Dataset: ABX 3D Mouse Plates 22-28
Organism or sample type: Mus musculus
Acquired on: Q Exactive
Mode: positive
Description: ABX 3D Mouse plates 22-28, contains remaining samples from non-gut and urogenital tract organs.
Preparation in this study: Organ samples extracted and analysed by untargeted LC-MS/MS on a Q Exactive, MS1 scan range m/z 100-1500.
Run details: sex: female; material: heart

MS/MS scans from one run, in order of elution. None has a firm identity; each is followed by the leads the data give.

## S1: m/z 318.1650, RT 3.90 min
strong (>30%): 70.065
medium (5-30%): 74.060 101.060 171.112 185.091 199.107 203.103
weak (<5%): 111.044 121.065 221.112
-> Tentatively Pro-Thr-Thr, CC(O)C(NC(=O)C(NC(=O)C1CCCN1)C(C)O)C(=O)O or a related isomer (C13H23N3O6, [M+H]+).
Structure candidates for C13H23N3O6 [M+H]+, most likely first: 0.67 Pro-Thr-Thr, CC(O)C(NC(=O)C(NC(=O)C1CCCN1)C(C)O)C(=O)O; 0.33 something else
Peak assignments: 70.065: C4H8N+; 74.060: C3H8NO+; 101.060: C5H9O2+; 111.044: C6H7O2+; 121.065: C8H9O+ (loss of C5H15N3O5); 171.112: C8H15N2O2+ (loss of C5H9NO4); 185.091: C8H13N2O3+ (loss of C5H11NO3); 199.107: C9H15N2O3+ (loss of C4H9NO3); 203.103: C8H15N2O4+ (loss of C5H9NO2); 221.112: C8H17N2O5+ (loss of C5H7NO)

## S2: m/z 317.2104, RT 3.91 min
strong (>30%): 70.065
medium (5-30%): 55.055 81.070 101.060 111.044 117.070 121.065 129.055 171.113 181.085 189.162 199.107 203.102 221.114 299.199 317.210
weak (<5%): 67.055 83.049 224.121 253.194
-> Fragments with one fitting formula: 129.055 C6H9O3+, 121.065 C8H9O+, 117.070 C9H9+, 111.044 C6H7O2+, 101.060 C5H9O2+, 81.070 C6H9+, 70.065 C4H8N+, 55.055 C4H7+. Formula: undetermined. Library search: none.

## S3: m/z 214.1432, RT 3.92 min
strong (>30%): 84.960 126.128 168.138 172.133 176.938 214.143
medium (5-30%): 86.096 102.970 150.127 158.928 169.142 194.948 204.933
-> Likely formula C11H19NO3 ([M+H]+, ion C11H20NO3+).
Structure candidates for C11H19NO3 [M+H]+, most likely first: 0.18 4-methyl-2-[[(Z)-4-oxopent-2-en-2-yl]amino]pentanoic acid, CC(=O)C=C(C)NC(CC(C)C)C(=O)O; 0.03 CCC(C)C(NC(C)=CC(C)=O)C(=O)O (in silico); 0.79 something else
Peak assignments: 86.096: C5H12N+ (loss of C6H8O3); 126.128: C8H16N+ (loss of C3H4O3); 150.127: C10H16N+ (loss of CH2O2 + H2O); 168.138: C10H18NO+ (loss of CH2O2); 172.133: C9H18NO2+ (loss of C2H2O); 214.143: C11H20NO3+ precursor

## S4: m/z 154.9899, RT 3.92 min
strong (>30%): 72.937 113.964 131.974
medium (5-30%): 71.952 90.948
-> Reads as inorganic or metal-containing ion.

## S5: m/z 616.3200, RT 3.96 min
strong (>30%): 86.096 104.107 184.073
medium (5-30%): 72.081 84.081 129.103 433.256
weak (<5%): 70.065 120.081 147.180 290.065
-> Best ion formula, uncertain: C28H52NNaO10P+. This ion alone may not settle the call.
Peak assignments: 70.065: C4H8N+; 72.081: C4H10N+; 84.081: C5H10N+; 86.096: C5H12N+; 104.107: C5H14NO+; 120.081: C8H10N+; 290.065: C14H12NO6+

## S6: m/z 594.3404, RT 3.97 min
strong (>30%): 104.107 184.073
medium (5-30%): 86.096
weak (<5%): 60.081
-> Best ion formula, uncertain: C28H53NO10P+. This scan alone may not settle the call.
Peak assignments: 60.081: C3H10N+; 86.096: C5H12N+; 104.107: C5H14NO+; 184.073: C5H15NO4P+

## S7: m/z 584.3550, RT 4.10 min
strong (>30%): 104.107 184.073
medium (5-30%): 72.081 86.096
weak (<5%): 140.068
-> Fragments with one fitting formula: 104.107 C5H14NO+, 86.096 C5H12N+, 72.081 C4H10N+. Formula: undetermined. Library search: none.

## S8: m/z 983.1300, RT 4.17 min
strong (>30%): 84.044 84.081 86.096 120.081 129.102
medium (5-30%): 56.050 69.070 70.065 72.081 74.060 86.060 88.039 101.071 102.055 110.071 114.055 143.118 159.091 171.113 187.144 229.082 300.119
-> Fragments with one fitting formula: 171.113 C8H15N2O2+, 159.091 C10H11N2+, 143.118 C7H15N2O+, 129.102 C6H13N2O+, 120.081 C8H10N+, 114.055 C5H8NO2+, 110.071 C5H8N3+, 102.055 C4H8NO2+, 101.071 C4H9N2O+, 88.039 C3H6NO2+, 86.096 C5H12N+, 86.060 C4H8NO+, 84.081 C5H10N+, 84.044 C4H6NO+, 74.060 C3H8NO+, 72.081 C4H10N+, 70.065 C4H8N+, 69.070 C5H9+, 56.050 C3H6N+. Formula: undetermined. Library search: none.
